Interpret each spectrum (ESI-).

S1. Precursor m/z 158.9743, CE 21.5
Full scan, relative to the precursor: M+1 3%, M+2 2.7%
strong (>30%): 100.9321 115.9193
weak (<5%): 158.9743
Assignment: Reads as inorganic or metal-containing ion. Estimated probability 0.80. It comes off at 16.4 min.

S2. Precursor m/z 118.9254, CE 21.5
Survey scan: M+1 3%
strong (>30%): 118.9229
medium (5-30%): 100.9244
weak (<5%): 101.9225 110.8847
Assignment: Reads as inorganic or metal-containing ion. This scan alone may not settle the call. Estimated probability 0.78. It comes off at 16.3 min.

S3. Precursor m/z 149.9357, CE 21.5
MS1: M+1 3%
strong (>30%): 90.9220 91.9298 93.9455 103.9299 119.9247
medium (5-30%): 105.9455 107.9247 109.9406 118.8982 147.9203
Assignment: Reads as inorganic or metal-containing ion. Estimated probability 0.80. It comes off at 16.3 min.

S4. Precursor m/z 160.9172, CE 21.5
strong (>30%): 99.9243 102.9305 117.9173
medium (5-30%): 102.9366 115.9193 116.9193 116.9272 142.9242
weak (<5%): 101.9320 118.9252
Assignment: Reads as inorganic or metal-containing ion. Estimated probability 0.80. The spectrum may be mixed. It comes off at 16.3 min.

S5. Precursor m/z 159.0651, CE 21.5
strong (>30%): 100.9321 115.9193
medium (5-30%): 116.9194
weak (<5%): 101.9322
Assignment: Reads as inorganic or metal-containing ion. Estimated probability 0.80. The spectrum may be mixed. It comes off at 16.3 min.

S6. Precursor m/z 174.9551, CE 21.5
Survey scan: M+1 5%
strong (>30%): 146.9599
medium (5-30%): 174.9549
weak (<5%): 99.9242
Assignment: Reads as inorganic or metal-containing ion. This scan alone may not settle the call. Estimated probability 0.78. It comes off at 16.4 min.

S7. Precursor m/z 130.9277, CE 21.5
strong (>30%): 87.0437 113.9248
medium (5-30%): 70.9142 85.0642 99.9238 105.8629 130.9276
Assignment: Reads as inorganic or metal-containing ion. Estimated probability 0.80. It comes off at 16.3 min.

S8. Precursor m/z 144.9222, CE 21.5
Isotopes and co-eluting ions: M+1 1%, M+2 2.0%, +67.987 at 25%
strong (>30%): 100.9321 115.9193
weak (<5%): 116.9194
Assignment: Reads as inorganic or metal-containing ion. Estimated probability 0.80. It comes off at 16.3 min.

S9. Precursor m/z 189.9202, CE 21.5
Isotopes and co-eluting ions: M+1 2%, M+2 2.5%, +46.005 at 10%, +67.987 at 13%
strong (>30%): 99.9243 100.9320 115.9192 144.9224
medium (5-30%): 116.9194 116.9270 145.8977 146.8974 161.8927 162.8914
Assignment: Reads as inorganic or metal-containing ion. Estimated probability 0.80. It comes off at 16.3 min.

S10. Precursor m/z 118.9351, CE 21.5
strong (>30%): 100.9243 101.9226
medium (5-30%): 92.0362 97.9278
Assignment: Reads as inorganic or metal-containing ion. This scan alone may not settle the call. Estimated probability 0.78. The spectrum may be mixed. It comes off at 16.3 min.

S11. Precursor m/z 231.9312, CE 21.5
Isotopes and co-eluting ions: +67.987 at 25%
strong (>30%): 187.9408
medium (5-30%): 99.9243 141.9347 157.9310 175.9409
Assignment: Reads as inorganic or metal-containing ion. Estimated probability 0.65. It comes off at 16.3 min.

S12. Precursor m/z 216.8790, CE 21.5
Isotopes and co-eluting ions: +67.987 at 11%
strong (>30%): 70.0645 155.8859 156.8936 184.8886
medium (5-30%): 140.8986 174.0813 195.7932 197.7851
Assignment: Reads as inorganic or metal-containing ion. Estimated probability 0.80. It comes off at 16.2 min.

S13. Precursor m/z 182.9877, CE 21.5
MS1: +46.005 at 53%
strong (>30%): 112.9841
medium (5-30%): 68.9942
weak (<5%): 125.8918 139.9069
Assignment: Reads as inorganic or metal-containing ion. This scan alone may not settle the call. Estimated probability 0.78. It comes off at 16.4 min.

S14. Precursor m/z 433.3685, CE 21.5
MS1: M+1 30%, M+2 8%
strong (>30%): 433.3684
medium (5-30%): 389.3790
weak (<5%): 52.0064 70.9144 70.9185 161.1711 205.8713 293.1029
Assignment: The ion is C28H49O3-. This scan alone may not settle the call. It comes off at 16.3 min.

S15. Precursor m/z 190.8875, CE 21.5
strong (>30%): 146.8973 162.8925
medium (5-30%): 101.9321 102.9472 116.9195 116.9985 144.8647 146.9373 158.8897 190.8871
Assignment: Reads as inorganic or metal-containing ion. Estimated probability 0.80. The spectrum may be mixed. It comes off at 16.3 min.

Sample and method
Sample origin: Solanum lycopersicum
Acquired on: Thermo Q Exactive Plus Orbitrap
Treatment: hypoxia (48 h waterlogging)
Strain: Moneymaker
Method: C30 reversed phase, negative mode
Extract: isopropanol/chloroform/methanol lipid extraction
Material: roots
Run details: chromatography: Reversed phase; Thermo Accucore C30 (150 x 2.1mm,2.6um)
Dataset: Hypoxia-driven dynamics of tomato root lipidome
